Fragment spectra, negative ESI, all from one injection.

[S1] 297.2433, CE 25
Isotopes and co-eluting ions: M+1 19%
(223.8984,1)
(251.2378,9) (C17H31O- (loss of CH2O2))
(297.2432,100) (C18H33O3- precursor)
Assignment: Ion formula C18H33O3-; adduct and structure open. A better scan would help confirm this. Retention 3.0 min.

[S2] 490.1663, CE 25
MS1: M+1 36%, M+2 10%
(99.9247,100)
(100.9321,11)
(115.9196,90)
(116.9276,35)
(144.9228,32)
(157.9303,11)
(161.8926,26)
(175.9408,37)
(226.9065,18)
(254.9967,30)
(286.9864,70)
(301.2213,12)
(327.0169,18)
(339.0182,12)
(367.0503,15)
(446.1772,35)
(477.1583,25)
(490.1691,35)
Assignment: Probably not a sample metabolite as such: iron adduct ion, FeC16H38N2O9S-. Retention 3.1 min.

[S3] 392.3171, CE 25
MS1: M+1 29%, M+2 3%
(130.0864,47) (C6H12NO2-)
(348.3264,3) (C23H42NO- (loss of CO2))
(392.3173,100) (C24H42NO3- precursor)
Assignment: Likely the lipid FA 18:2 amide of leucine (C24H43NO3, [M-H]-). Retention 3.1 min.

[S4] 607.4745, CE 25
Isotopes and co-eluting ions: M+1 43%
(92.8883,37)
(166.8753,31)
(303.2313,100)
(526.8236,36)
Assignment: Best ion formula, uncertain: C40H63O4-. This ion alone may not settle the call. Some main peaks are unassigned, so the spectrum may be mixed. Retention 3.1 min.

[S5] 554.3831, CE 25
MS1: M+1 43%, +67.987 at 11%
(301.2148,4)
(494.3620,100) (C25H53NO6P- (loss of C2H4O2))
Assignment: Likely formula C26H56NO6P ([M+HCOO]-, ion C27H57NO8P-). Retention 3.2 min.

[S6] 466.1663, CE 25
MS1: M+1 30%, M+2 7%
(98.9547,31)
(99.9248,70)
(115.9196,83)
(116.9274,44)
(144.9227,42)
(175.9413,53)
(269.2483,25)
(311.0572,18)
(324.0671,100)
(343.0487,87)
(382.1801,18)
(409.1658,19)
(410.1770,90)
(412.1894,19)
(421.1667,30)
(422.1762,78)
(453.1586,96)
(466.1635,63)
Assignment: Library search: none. Ranked ion formulas (unconfirmed): C29H24NO5- (47% of fragment height). Top candidate: [M-H]- of C29H25NO5. Under C29H24NO5-: peaks explained: 422.1762 C28H24NO3-, 410.1770 C27H24NO3-, 382.1801 C26H24NO2-. Losses from the precursor: CO2 to 422.1762. Retention 3.3 min.

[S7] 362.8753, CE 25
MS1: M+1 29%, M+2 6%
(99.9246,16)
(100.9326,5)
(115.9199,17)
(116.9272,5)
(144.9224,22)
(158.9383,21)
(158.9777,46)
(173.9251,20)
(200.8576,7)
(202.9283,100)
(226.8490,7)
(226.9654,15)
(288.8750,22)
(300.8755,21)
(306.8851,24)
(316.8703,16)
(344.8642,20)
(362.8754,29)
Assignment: Reads as inorganic or metal-containing ion. Retention 3.3 min.

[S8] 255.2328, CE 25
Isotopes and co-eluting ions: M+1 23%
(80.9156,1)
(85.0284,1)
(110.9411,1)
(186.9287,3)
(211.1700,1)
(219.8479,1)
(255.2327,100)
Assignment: Reads as inorganic or metal-containing ion. A better scan would help confirm this. Retention 3.3 min.

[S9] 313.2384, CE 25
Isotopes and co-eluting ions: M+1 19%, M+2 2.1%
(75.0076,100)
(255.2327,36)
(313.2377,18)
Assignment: Likely formula C18H34O4 ([M-H]-, ion C18H33O4-). Retention 3.3 min.

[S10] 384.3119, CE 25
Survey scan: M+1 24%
(112.9844,7)
(294.2798,17) (C19H36NO- (loss of C3H6O3))
(296.2960,3)
(322.2748,28) (C20H36NO2- (loss of C2H6O2))
(340.2854,100) (C20H38NO3- (loss of C2H4O))
(384.3117,62) (C22H42NO4- precursor)
Assignment: Likely 3-hydroxy-2-(octadecanoylamino)butanoic acid, CCCCCCCCCCCCCCCCCC(=O)NC(C(=O)O)C(C)O or a close isomer (C22H43NO4, [M-H]-). Retention 3.3 min.
Ranked candidates for C22H43NO4 [M-H]-: 3-hydroxy-2-(octadecanoylamino)butanoic acid, CCCCCCCCCCCCCCCCCC(=O)NC(C(=O)O)C(C)O: 73% | not listed: 27%

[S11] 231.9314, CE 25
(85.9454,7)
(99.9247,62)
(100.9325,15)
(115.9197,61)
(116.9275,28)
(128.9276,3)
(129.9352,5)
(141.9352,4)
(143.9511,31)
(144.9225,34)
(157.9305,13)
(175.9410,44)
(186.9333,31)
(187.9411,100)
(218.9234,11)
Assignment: Reads as inorganic or metal-containing ion. Retention 3.3 min.

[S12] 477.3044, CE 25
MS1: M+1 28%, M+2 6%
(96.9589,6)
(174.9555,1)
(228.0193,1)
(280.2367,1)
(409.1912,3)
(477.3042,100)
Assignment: Best ion formula, uncertain: C28H45O4S-. A better scan would help confirm this. Retention 3.3 min.

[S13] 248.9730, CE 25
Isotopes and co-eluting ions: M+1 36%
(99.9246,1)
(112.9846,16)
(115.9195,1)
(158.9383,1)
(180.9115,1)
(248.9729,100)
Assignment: Reads as inorganic or metal-containing ion. A better scan would help confirm this. Retention 3.3 min.

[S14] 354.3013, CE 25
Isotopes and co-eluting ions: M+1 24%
(116.0707,38) (C5H10NO2-)
(310.3120,4) (C20H40NO- (loss of CO2))
(354.3011,100) (C21H40NO3- precursor)
Assignment: Tentatively N-Palmitoyl valine, CCCCCCCCCCCCCCCC(=O)NC(C(=O)O)C(C)C or a related isomer (C21H41NO3, [M-H]-). A better scan would help confirm this. Retention 3.3 min.
Ranked candidates for C21H41NO3 [M-H]-: N-Palmitoyl valine, CCCCCCCCCCCCCCCC(=O)NC(C(=O)O)C(C)C: 53% | 2-(hexadecanoylamino)pentanoic acid, CCCCCCCCCCCCCCCC(=O)NC(CCC)C(=O)O: 6% | not listed: 41%

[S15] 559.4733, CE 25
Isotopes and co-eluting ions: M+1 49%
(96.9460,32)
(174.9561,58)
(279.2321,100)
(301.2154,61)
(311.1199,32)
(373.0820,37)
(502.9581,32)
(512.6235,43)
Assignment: Ion formula C36H63O4-; adduct and structure open. Some main peaks are unassigned, so the spectrum may be mixed. Retention 3.3 min.

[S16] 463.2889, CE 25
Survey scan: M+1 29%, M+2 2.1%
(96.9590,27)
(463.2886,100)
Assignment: Best ion formula, uncertain: C27H43O4S-. Retention 3.4 min.

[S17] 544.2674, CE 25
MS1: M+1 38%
(88.9160,5)
(93.0785,6)
(144.8921,5)
(152.9949,100) (C3H6O5P-)
(223.9749,5)
(226.9032,7)
(283.2410,6)
(298.9275,6)
(301.2096,11)
(301.2447,8)
(310.1086,5)
(382.8137,5)
(454.8783,6)
(457.2368,30) (C23H38O7P- (loss of C3H5NO2))
(534.8854,6)
(544.2614,8) (C26H43NO9P- precursor)
Assignment: Tentatively the lipid LPS 20:4 (C26H44NO9P, [M-H]-). A better scan would help confirm this. Retention 3.4 min.

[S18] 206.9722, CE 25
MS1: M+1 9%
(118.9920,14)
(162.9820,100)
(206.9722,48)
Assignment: Reads as inorganic or metal-containing ion. A better scan would help confirm this. Retention 3.4 min.

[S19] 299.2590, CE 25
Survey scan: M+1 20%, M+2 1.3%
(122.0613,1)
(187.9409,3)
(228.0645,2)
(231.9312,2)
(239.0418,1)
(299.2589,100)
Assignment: Best ion formula, uncertain: C18H35O3-. Retention 3.4 min.

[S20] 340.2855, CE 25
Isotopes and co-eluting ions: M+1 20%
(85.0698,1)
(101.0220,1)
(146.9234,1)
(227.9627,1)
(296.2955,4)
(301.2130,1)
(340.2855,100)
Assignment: Likely formula C20H39NO3 ([M-H]-, ion C20H38NO3-). Retention 3.4 min.

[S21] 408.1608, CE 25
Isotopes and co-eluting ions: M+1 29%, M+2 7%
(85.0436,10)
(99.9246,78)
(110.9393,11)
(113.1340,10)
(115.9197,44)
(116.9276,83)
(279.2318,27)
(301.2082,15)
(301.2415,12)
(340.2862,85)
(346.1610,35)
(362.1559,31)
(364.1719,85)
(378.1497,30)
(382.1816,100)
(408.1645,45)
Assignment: Probably not a sample metabolite as such: iron adduct ion, FeC17H35NO4Cl-. Retention 3.4 min.

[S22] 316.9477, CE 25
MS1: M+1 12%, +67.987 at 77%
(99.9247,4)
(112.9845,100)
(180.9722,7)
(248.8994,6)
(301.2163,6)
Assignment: Reads as inorganic or metal-containing ion. Retention 3.5 min.

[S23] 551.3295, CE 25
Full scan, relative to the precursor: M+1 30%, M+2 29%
(104.9874,6)
(146.0809,7)
(210.0463,5)
(228.9721,9) (C9H6ClO3S-)
(277.1223,100)
(278.9142,7)
(301.2079,6)
(454.5516,7)
(551.3276,16) (C27H52ClN2O5S- precursor)
Assignment: Likely formula C27H52N2O5S ([M+Cl]-, ion C27H52ClN2O5S-). A better scan would help confirm this. Retention 3.5 min.
Ranked candidates for C27H52N2O5S [M+Cl]-: CCCCCCCCCCCCCCCC(=O)SCCNC(=O)CCNC(=O)C(O)C(C)(C)CO (in silico): 15% | not listed: 85%

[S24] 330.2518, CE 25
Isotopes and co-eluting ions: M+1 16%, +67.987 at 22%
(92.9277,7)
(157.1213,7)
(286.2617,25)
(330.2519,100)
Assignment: Ion formula C22H33O2-; adduct and structure open. What was isolated is the M+1 isotope of that ion. Retention 3.5 min.

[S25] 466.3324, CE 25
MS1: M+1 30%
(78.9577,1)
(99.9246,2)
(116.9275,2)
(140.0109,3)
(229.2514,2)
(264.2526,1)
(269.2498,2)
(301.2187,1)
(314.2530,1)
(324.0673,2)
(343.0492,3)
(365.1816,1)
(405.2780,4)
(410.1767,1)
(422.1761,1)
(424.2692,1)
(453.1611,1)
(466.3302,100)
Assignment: Best ion formula, uncertain: C23H49NO6P-. A better scan would help confirm this. Retention 3.5 min.

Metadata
Species: Mus musculus
MS platform: Thermo Q Exactive Plus Orbitrap
Method: negative mode, reversed phase C18
Treatment: 24 h fasting then N-acetylcysteine
Material: liver
Genotype: wild type
Time: 3 h NAC
Sample: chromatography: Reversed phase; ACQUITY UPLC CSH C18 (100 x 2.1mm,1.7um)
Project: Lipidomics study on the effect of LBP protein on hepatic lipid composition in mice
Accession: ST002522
